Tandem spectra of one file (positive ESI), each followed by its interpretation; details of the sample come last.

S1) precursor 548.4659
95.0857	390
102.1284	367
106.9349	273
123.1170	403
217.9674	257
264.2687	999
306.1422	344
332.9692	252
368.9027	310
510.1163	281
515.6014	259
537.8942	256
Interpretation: Ion formula probably C34H62NO4+. Eluted at 4815 s.

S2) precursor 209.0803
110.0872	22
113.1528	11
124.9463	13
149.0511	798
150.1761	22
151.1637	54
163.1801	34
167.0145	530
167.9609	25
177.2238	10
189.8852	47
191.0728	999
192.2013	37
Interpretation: Ion C11H13O4+, likely [M+H]+ of C11H12O4; structure open. Eluted at 4816 s.

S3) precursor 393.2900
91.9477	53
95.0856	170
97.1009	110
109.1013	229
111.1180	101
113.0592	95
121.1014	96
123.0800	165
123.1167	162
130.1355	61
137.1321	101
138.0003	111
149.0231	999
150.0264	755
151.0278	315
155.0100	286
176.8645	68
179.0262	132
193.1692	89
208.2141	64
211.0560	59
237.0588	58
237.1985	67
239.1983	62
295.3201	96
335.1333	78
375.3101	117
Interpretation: Fragments with one fitting formula: 137.1321 C10H17+, 123.1167 C9H15+, 121.1014 C9H13+, 111.1180 C8H15+, 109.1013 C8H13+, 97.1009 C7H13+, 95.0856 C7H11+. Formula: undetermined. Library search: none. Eluted at 4828 s.

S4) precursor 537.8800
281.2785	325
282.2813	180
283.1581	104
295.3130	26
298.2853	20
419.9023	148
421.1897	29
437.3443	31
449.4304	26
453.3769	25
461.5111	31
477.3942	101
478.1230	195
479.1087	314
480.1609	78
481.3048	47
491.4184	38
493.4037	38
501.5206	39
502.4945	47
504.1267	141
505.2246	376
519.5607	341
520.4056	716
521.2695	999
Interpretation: Likely inorganic or metal-containing ion. A better scan would help confirm this. Eluted at 4839 s.

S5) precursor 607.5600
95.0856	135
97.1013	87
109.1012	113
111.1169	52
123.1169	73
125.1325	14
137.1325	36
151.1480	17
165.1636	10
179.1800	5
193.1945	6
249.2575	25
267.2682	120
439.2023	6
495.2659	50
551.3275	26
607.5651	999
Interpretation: Fragments with one fitting formula: 165.1636 C12H21+, 151.1480 C11H19+, 137.1325 C10H17+, 125.1325 C9H17+, 123.1169 C9H15+, 111.1169 C8H15+, 109.1012 C8H13+, 97.1013 C7H13+, 95.0856 C7H11+. Tentative formulas, best first: C39H75O4+ 0.29. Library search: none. Eluted at 4860 s.

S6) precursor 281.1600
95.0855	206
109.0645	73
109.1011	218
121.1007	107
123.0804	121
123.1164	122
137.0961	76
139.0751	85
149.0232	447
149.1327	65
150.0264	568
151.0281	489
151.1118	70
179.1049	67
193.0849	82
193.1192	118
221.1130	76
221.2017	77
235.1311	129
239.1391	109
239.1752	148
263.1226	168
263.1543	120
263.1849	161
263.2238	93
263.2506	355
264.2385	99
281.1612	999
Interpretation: Fragments with one fitting formula: 123.1164 C9H15+, 121.1007 C9H13+. Formula: undetermined. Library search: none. Eluted at 4862 s.

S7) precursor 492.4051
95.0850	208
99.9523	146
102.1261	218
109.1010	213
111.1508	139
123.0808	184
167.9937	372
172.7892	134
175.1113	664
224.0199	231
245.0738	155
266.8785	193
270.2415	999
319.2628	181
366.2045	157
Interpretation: Fragments with one fitting formula: 109.1010 C8H13+, 95.0850 C7H11+. Formula: undetermined. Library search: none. Eluted at 4872 s.

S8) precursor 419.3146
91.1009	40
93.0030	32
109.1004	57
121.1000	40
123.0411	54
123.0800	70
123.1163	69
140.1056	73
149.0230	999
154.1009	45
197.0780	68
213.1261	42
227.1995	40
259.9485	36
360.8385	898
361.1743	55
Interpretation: Ion C26H43O4+, likely [M+H]+ of C26H42O4; structure open. Eluted at 4874 s.
Peak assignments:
- 213.1261 C15H17O+
- 149.0230 C8H5O3+
- 123.1163 C9H15+
- 123.0800 C8H11O+
- 121.1000 C9H13+
- 109.1004 C8H13+
Structure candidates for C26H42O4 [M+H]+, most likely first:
- Diisononyl phthalate, CC(C)CCCCCCOC(=O)c1ccccc1C(=O)OCCCCCCC(C)C (30%)
- Octyl decyl phthalate, CCCCCCCCCCOC(=O)c1ccccc1C(=O)OCCCCCCCC (4%)
- none of these (66%)

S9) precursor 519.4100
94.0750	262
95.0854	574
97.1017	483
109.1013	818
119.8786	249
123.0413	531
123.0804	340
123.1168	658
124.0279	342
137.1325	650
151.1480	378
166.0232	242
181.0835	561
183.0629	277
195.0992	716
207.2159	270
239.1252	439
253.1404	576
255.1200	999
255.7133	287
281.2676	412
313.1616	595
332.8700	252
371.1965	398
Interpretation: Fragments with one fitting formula: 151.1480 C11H19+, 137.1325 C10H17+, 123.1168 C9H15+, 109.1013 C8H13+, 97.1017 C7H13+, 95.0854 C7H11+. Formula: undetermined. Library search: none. Eluted at 4876 s.

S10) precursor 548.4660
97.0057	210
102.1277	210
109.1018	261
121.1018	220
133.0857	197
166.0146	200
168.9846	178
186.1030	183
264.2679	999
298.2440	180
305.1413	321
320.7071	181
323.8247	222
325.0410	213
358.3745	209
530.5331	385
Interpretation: Ion formula probably C34H62NO4+. Eluted at 4885 s.

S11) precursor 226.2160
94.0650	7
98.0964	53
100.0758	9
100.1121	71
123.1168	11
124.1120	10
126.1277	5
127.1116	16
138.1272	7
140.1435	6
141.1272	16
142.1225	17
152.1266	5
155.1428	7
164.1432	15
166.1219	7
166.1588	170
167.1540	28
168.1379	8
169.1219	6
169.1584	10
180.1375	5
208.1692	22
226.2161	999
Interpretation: Ion C14H28NO+, likely [M+H]+ of C14H27NO; structure open. Eluted at 4898 s.
Peak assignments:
- 226.2161 C14H28NO+ (precursor)
- 169.1584 C11H21O+ (loss of C3H7N)
- 168.1379 C10H18NO+ (loss of C4H10)
- 166.1588 C11H20N+ (loss of C3H8O)
- 164.1432 C11H18N+ (loss of C3H10O)
- 155.1428 C10H19O+ (loss of C4H9N)
- 142.1225 C8H16NO+ (loss of C6H12)
- 141.1272 C9H17O+ (loss of C5H11N)
- 138.1272 C9H16N+ (loss of C5H12O)
- 127.1116 C8H15O+ (loss of C6H13N)
- 124.1120 C8H14N+
- 123.1168 C9H15+
- 100.1121 C6H14N+
- 100.0758 C5H10NO+
- 98.0964 C6H12N+
- 94.0650 C6H8N+

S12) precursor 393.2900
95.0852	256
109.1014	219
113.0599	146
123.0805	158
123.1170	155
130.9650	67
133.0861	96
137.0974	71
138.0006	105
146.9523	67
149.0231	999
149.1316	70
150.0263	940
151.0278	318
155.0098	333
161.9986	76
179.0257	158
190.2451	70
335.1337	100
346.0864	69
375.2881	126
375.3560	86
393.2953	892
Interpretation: Fragments with one fitting formula: 123.1170 C9H15+, 109.1014 C8H13+, 95.0852 C7H11+. Formula: undetermined. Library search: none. Eluted at 4903 s.

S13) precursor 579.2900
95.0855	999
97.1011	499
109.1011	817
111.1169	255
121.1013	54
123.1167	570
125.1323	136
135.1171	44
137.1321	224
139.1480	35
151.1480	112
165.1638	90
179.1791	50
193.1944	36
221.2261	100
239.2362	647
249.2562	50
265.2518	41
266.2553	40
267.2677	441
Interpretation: Fragments with one fitting formula: 165.1638 C12H21+, 151.1480 C11H19+, 137.1321 C10H17+, 125.1323 C9H17+, 123.1167 C9H15+, 121.1013 C9H13+, 111.1169 C8H15+, 109.1011 C8H13+, 97.1011 C7H13+, 95.0855 C7H11+. Formula: undetermined. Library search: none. Eluted at 4916 s.

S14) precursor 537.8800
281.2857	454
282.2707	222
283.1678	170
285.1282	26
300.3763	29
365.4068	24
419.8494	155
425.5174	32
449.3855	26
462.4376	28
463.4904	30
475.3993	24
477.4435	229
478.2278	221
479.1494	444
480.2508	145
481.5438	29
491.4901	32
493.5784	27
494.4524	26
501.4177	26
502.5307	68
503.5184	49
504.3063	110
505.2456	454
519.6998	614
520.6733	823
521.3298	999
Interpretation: Likely inorganic or metal-containing ion. A better scan would help confirm this. Eluted at 4920 s.

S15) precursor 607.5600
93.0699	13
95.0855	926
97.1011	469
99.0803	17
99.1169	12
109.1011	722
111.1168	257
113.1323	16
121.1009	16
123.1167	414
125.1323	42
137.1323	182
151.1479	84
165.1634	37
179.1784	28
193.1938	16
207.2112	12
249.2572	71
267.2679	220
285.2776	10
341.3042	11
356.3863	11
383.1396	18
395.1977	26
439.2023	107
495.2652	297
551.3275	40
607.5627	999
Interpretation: Fragments with one fitting formula: 151.1479 C11H19+, 137.1323 C10H17+, 123.1167 C9H15+, 111.1168 C8H15+, 109.1011 C8H13+, 97.1011 C7H13+, 95.0855 C7H11+. Tentative formulas, best first: C39H75O4+ 0.19. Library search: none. Eluted at 4924 s.

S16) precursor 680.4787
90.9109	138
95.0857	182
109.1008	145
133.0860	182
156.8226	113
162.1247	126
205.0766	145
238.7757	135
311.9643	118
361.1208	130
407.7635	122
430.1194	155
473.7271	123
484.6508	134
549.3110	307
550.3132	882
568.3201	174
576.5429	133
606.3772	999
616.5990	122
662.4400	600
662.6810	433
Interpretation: Fragments with one fitting formula: 109.1008 C8H13+, 95.0857 C7H11+. Formula: undetermined. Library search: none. Eluted at 4929 s.

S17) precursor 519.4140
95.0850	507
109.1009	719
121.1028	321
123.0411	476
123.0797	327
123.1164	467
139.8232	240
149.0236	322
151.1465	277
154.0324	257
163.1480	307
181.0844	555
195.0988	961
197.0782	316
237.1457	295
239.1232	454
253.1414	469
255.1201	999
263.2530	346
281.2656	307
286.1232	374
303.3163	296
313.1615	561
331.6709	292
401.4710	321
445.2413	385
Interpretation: Fragments with one fitting formula: 163.1480 C12H19+, 123.1164 C9H15+, 109.1009 C8H13+, 95.0850 C7H11+. Formula: undetermined. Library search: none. Eluted at 4951 s.

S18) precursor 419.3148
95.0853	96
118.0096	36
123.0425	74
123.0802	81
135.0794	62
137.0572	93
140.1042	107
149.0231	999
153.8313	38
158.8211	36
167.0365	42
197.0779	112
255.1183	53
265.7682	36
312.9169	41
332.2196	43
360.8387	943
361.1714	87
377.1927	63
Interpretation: Ion C26H43O4+, likely [M+H]+ of C26H42O4; structure open. Eluted at 4954 s.

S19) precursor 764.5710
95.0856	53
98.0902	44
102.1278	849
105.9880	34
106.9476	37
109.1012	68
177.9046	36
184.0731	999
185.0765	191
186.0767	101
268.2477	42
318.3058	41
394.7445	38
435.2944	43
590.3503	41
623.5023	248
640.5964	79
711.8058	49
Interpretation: Fragments with one fitting formula: 109.1012 C8H13+, 102.1278 C6H16N+, 95.0856 C7H11+. Formula: undetermined. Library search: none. Eluted at 4959 s.

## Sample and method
Organism or sample type: Mus musculus; MERS coronavirus
Acquired on: LTQ Orbitrap Velos
Dose: 5x10^6 pfu
Treatment: icMERS-CoV MA1 infection, 5x10^6 pfu
Strain: C57BL/6J-hDPP4
Material: lung
Time: day 4
Method: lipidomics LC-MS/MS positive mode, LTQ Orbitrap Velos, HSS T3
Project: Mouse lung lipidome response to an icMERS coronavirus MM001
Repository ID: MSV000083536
